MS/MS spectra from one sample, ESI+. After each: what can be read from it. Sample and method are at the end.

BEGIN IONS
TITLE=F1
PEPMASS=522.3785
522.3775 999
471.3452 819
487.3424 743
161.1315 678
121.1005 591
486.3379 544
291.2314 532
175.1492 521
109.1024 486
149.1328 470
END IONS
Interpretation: Ion formula probably C30H52NO6+. tR 8.7 min.
Peak formulas, by exact mass: m/z 522.3775 C30H52NO6+ (precursor); m/z 487.3424 C30H47O5+ loss of H2O + NH3; m/z 291.2314 C19H31O2+; m/z 175.1492 C13H19+; m/z 161.1315 C12H17+; m/z 149.1328 C11H17+; m/z 109.1024 C8H13+

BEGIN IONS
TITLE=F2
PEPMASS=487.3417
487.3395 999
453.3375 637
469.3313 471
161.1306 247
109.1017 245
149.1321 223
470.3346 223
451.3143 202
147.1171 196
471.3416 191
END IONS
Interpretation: The ion is C30H47O5+. tR 9.6 min.
Peak formulas, by exact mass: m/z 487.3395 C30H47O5+ (precursor); m/z 469.3313 C30H45O4+ loss of H2O; m/z 161.1306 C12H17+; m/z 149.1321 C11H17+; m/z 147.1171 C11H15+; m/z 109.1017 C8H13+

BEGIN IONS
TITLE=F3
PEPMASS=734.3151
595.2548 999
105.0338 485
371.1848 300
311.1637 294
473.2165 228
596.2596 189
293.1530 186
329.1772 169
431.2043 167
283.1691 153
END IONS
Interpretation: [M+NH4]+ of C40H44O12; a weak lead is C=C1C(OC(C)=O)C(OC(=O)c2ccccc2)C(=O)C(C)(C)C=CC(C)C(=O)C2(OC(C)=O)CC(C)C(OC(C)=O)C2C1OC(=O)c1ccccc1 or something close to it. tR 9.5 min.
Peak formulas, by exact mass: m/z 595.2548 C33H39O10+ loss of C7H9NO2; m/z 473.2165 C26H33O8+; m/z 371.1848 C22H27O5+; m/z 311.1637 C20H23O3+; m/z 293.1530 C20H21O2+; m/z 283.1691 C19H23O2+; m/z 105.0338 C7H5O+

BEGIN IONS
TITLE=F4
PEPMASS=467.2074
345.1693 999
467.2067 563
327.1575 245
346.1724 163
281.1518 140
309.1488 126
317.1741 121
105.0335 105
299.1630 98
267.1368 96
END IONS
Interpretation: C27H31O7+; most likely C27H30O7 as [M+H]+. No structure assigned. tR 8.8 min.
Peak formulas, by exact mass: m/z 467.2067 C27H31O7+ (precursor); m/z 345.1693 C20H25O5+ loss of C7H6O2; m/z 327.1575 C20H23O4+ loss of C7H8O3; m/z 317.1741 C19H25O4+ loss of C8H6O3; m/z 309.1488 C20H21O3+ loss of C7H10O4; m/z 299.1630 C19H23O3+ loss of C8H8O4; m/z 281.1518 C19H21O2+ loss of C8H10O5; m/z 267.1368 C18H19O2+; m/z 105.0335 C7H5O+

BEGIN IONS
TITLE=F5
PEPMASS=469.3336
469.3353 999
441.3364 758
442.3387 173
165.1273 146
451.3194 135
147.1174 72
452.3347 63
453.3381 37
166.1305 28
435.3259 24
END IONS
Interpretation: Ion formula probably C30H45O4+. tR 9.0 min.
Peak formulas, by exact mass: m/z 469.3353 C30H45O4+ (precursor); m/z 451.3194 C30H43O3+ loss of H2O; m/z 441.3364 C29H45O3+ loss of CO; m/z 165.1273 C11H17O+; m/z 147.1174 C11H15+

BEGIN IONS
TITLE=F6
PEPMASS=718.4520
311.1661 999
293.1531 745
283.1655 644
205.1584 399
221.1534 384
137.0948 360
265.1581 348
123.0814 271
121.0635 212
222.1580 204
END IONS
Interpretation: Not annotated. tR 9.7 min.

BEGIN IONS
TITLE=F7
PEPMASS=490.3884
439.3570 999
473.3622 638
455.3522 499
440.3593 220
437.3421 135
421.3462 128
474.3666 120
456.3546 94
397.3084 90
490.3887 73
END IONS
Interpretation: The ion is C30H52NO4+. tR 9.3 min.

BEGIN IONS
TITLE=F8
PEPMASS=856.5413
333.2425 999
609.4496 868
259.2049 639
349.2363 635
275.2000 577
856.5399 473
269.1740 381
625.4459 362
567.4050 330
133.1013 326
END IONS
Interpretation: No confident match or formula. tR 9.3 min.

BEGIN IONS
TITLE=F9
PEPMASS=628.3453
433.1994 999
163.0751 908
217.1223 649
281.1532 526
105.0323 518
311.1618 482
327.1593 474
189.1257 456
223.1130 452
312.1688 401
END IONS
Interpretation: C35H50NO9+; most likely C35H46O9 as [M+NH4]+. No structure assigned. This scan alone may not settle the call. tR 9.5 min.
Peak formulas, by exact mass: m/z 327.1593 C20H23O4+; m/z 311.1618 C20H23O3+; m/z 281.1532 C19H21O2+; m/z 223.1130 C16H15O+; m/z 217.1223 C14H17O2+; m/z 189.1257 C13H17O+; m/z 163.0751 C10H11O2+; m/z 105.0323 C7H5O+

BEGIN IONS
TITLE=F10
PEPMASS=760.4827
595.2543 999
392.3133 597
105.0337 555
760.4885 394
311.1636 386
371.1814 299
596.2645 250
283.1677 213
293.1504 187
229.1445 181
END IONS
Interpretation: Ion formula probably C39H70NO13+. This scan alone may not settle the call. tR 9.4 min.
Peak formulas, by exact mass: m/z 760.4885 C39H70NO13+ (precursor); m/z 392.3133 C24H42NO3+; m/z 311.1636 C20H23O3+; m/z 293.1504 C20H21O2+; m/z 283.1677 C19H23O2+; m/z 229.1445 C12H21O4+; m/z 105.0337 C7H5O+

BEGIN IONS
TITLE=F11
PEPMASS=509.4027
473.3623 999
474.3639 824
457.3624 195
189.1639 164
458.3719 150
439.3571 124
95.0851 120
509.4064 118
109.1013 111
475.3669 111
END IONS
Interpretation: C30H54NO5+; most likely C30H50O5 as [M+NH4]+. No structure assigned. The selected precursor is its M+1 isotope peak. tR 8.7 min.

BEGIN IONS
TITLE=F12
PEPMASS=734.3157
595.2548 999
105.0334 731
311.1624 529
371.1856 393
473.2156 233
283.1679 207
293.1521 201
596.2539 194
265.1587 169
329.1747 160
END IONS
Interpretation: [M+NH4]+ of C40H44O12; a weak lead is C=C1C(OC(C)=O)C(OC(=O)c2ccccc2)C(=O)C(C)(C)C=CC(C)C(=O)C2(OC(C)=O)CC(C)C(OC(C)=O)C2C1OC(=O)c1ccccc1 or something close to it. tR 9.3 min.
Peak formulas, by exact mass: m/z 596.2539 C32H38NO10+ loss of C8H10O2; m/z 595.2548 C33H39O10+ loss of C7H9NO2; m/z 473.2156 C26H33O8+; m/z 371.1856 C22H27O5+; m/z 329.1747 C20H25O4+; m/z 311.1624 C20H23O3+; m/z 293.1521 C20H21O2+; m/z 283.1679 C19H23O2+; m/z 265.1587 C19H21O+; m/z 105.0334 C7H5O+

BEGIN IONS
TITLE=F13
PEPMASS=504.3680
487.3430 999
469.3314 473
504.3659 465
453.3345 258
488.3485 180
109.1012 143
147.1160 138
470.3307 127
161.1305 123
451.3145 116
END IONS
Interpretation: C30H50NO5+; most likely C30H46O5 as [M+NH4]+. No structure assigned. tR 9.3 min.
Peak formulas, by exact mass: m/z 504.3659 C30H50NO5+ (precursor); m/z 487.3430 C30H47O5+ loss of NH3; m/z 470.3307 C29H44NO4+ loss of CH6O; m/z 469.3314 C30H45O4+ loss of H2O + NH3; m/z 451.3145 C30H43O3+ loss of 2 H2O + NH3; m/z 161.1305 C12H17+; m/z 147.1160 C11H15+; m/z 109.1012 C8H13+

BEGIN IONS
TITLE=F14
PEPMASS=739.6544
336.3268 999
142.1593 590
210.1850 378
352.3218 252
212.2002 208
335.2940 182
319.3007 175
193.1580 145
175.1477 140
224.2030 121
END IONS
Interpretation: Low-mass fragments fit 142.1593 C9H20N+. Ranked ion formulas (unconfirmed): C44H87N2O6+, score 0.20. tR 9.3 min.

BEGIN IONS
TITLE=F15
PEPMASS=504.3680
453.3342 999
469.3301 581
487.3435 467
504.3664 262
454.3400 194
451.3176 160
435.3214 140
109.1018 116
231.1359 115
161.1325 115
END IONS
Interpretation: C30H50NO5+; most likely C30H46O5 as [M+NH4]+. No structure assigned. tR 8.8 min.
Peak formulas, by exact mass: m/z 504.3664 C30H50NO5+ (precursor); m/z 487.3435 C30H47O5+ loss of NH3; m/z 469.3301 C30H45O4+ loss of H2O + NH3; m/z 451.3176 C30H43O3+ loss of 2 H2O + NH3; m/z 231.1359 C15H19O2+; m/z 161.1325 C12H17+; m/z 109.1018 C8H13+

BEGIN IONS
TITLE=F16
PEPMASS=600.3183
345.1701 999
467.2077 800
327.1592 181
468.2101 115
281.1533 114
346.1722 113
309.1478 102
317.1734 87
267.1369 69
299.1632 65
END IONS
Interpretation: C33H46NO9+; most likely C33H42O9 as [M+NH4]+. No structure assigned. tR 8.6 min.
Peak formulas, by exact mass: m/z 467.2077 C27H31O7+ loss of C6H15NO2; m/z 345.1701 C20H25O5+; m/z 327.1592 C20H23O4+; m/z 317.1734 C19H25O4+; m/z 309.1478 C20H21O3+; m/z 299.1632 C19H23O3+; m/z 281.1533 C19H21O2+; m/z 267.1369 C18H19O2+

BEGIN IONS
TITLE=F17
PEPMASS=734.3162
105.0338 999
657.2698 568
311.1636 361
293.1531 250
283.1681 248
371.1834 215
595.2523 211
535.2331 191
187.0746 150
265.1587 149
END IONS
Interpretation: Ion formula probably C40H48NO12+. tR 8.8 min.
Peak formulas, by exact mass: m/z 657.2698 C38H41O10+ loss of C2H7NO2; m/z 595.2523 C33H39O10+ loss of C7H9NO2; m/z 535.2331 C31H35O8+ loss of C9H13NO4; m/z 371.1834 C22H27O5+; m/z 311.1636 C20H23O3+; m/z 293.1531 C20H21O2+; m/z 283.1681 C19H23O2+; m/z 265.1587 C19H21O+; m/z 187.0746 C12H11O2+; m/z 105.0338 C7H5O+

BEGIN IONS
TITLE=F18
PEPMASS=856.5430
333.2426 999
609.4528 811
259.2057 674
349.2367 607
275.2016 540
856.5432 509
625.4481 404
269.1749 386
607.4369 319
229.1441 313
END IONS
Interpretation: Unassigned. tR 9.4 min.

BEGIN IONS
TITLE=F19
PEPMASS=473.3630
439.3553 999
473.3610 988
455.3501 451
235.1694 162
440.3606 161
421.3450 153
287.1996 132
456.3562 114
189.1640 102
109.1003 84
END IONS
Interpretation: The ion is C30H49O4+. tR 8.6 min.

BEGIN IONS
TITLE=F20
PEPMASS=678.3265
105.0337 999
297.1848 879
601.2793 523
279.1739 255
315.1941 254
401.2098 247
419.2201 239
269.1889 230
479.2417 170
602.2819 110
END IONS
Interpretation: Ion formula probably C38H48NO10+. tR 8.9 min.
Peak formulas, by exact mass: m/z 601.2793 C36H41O8+ loss of C2H7NO2; m/z 479.2417 C29H35O6+ loss of C9H13NO4; m/z 419.2201 C27H31O4+; m/z 401.2098 C27H29O3+; m/z 315.1941 C20H27O3+; m/z 297.1848 C20H25O2+; m/z 279.1739 C20H23O+; m/z 269.1889 C19H25O+; m/z 105.0337 C7H5O+

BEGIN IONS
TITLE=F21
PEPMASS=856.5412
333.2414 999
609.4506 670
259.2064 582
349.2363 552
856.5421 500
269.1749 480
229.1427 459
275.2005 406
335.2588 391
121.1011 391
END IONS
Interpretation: Unknown. tR 9.6 min.

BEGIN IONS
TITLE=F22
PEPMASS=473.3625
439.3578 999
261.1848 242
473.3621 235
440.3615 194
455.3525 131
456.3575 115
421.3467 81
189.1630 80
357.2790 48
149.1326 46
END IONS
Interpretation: The ion is C30H49O4+. tR 9.4 min.

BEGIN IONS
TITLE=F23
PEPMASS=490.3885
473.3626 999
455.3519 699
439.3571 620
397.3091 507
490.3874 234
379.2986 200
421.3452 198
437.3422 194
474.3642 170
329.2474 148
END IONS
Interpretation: Ion formula probably C30H52NO4+. tR 9.0 min.
Peak formulas, by exact mass: m/z 490.3874 C30H52NO4+ (precursor); m/z 473.3626 C30H49O4+ loss of NH3; m/z 455.3519 C30H47O3+ loss of H2O + NH3; m/z 437.3422 C30H45O2+ loss of 2 H2O + NH3; m/z 397.3091 C27H41O2+ loss of C3H11NO2; m/z 379.2986 C27H39O+ loss of C3H13NO3; m/z 329.2474 C22H33O2+ loss of C8H19NO2

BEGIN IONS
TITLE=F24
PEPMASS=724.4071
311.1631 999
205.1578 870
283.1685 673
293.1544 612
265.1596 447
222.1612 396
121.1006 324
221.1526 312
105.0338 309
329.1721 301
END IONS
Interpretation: Ranked ion formulas (unconfirmed): C41H58NO10+, score 0.13. tR 9.0 min.

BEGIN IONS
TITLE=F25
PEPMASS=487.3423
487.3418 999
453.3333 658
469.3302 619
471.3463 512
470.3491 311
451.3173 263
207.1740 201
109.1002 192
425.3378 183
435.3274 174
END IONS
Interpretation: The ion is C30H47O5+. tR 8.7 min.
Peak formulas, by exact mass: m/z 487.3418 C30H47O5+ (precursor); m/z 469.3302 C30H45O4+ loss of H2O; m/z 451.3173 C30H43O3+ loss of 2 H2O; m/z 425.3378 C29H45O2+ loss of CH2O3; m/z 207.1740 C14H23O+; m/z 109.1002 C8H13+

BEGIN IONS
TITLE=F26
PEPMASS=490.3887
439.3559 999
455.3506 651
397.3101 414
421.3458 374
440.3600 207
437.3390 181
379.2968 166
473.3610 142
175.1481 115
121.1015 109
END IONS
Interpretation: C30H52NO4+; most likely C30H48O4 as [M+NH4]+. No structure assigned. tR 8.8 min.
Peak formulas, by exact mass: m/z 473.3610 C30H49O4+ loss of NH3; m/z 455.3506 C30H47O3+ loss of H2O + NH3; m/z 437.3390 C30H45O2+ loss of 2 H2O + NH3; m/z 397.3101 C27H41O2+ loss of C3H11NO2; m/z 379.2968 C27H39O+ loss of C3H13NO3; m/z 175.1481 C13H19+

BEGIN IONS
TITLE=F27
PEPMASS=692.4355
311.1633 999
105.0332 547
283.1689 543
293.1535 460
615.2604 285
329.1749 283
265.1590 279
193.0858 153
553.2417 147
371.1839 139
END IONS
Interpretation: Ranked ion formulas (unconfirmed): C38H62NO10+, score 0.09. tR 9.2 min.

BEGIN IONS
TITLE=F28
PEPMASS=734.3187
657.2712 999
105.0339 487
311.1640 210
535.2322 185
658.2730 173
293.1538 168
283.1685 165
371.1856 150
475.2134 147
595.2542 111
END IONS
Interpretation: Ion formula probably C40H48NO12+. tR 9.0 min.
Peak formulas, by exact mass: m/z 657.2712 C38H41O10+ loss of C2H7NO2; m/z 595.2542 C33H39O10+ loss of C7H9NO2; m/z 535.2322 C31H35O8+ loss of C9H13NO4; m/z 371.1856 C22H27O5+; m/z 311.1640 C20H23O3+; m/z 293.1538 C20H21O2+; m/z 283.1685 C19H23O2+; m/z 105.0339 C7H5O+

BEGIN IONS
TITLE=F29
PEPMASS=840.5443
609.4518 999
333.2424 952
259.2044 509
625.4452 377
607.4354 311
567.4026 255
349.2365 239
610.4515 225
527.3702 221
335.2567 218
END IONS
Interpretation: No annotation. tR 9.3 min.

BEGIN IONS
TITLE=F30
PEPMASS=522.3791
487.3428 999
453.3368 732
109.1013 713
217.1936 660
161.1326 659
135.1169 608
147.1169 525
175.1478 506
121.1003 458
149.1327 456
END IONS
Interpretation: Ion formula probably C30H52NO6+. tR 9.2 min.
Peak formulas, by exact mass: m/z 487.3428 C30H47O5+ loss of H2O + NH3; m/z 217.1936 C16H25+; m/z 175.1478 C13H19+; m/z 161.1326 C12H17+; m/z 149.1327 C11H17+; m/z 147.1169 C11H15+; m/z 135.1169 C10H15+; m/z 109.1013 C8H13+

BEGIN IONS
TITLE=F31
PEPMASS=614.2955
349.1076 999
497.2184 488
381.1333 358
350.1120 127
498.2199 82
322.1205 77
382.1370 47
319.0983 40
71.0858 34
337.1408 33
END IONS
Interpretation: Ion formula probably C31H45NNaO10+. Another ion of the same compound would help confirm this. tR 9.5 min.
Peak formulas, by exact mass: m/z 381.1333 C20H22NaO6+

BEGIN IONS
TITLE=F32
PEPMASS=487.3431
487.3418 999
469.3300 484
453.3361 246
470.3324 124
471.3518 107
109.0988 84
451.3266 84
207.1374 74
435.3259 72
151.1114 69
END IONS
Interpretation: Ion formula probably C30H47O5+. tR 9.1 min.
Peak formulas, by exact mass: m/z 487.3418 C30H47O5+ (precursor); m/z 469.3300 C30H45O4+ loss of H2O; m/z 207.1374 C13H19O2+; m/z 151.1114 C10H15O+

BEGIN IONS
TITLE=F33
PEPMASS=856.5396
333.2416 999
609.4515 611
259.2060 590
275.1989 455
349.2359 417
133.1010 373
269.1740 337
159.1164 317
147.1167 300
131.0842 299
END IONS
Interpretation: Unknown. tR 9.2 min.

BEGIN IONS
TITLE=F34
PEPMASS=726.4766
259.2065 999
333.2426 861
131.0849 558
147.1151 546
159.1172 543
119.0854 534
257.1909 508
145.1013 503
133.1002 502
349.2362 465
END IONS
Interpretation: C39H68NO11+; most likely C39H64O11 as [M+NH4]+. No structure assigned. tR 9.7 min.
Peak formulas, by exact mass: m/z 349.2362 C21H33O4+; m/z 333.2426 C21H33O3+; m/z 259.2065 C18H27O+; m/z 257.1909 C18H25O+; m/z 159.1172 C12H15+; m/z 147.1151 C11H15+; m/z 145.1013 C11H13+; m/z 131.0849 C10H11+; m/z 119.0854 C9H11+

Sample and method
Sample origin: Euphorbia cyparissias
Mass spectrometer: Maxis II q-TOF
Preparation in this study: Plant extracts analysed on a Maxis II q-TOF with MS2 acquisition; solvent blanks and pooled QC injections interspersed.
Study design: Untargeted LC-MS/MS profiling of various Euphorbia species and plant parts (stems, trunks, pools) with QC and solvent blank runs. The design compares species, with no intervention.
Study: Various plant parts
Tags: Euphorbia, LC-MS
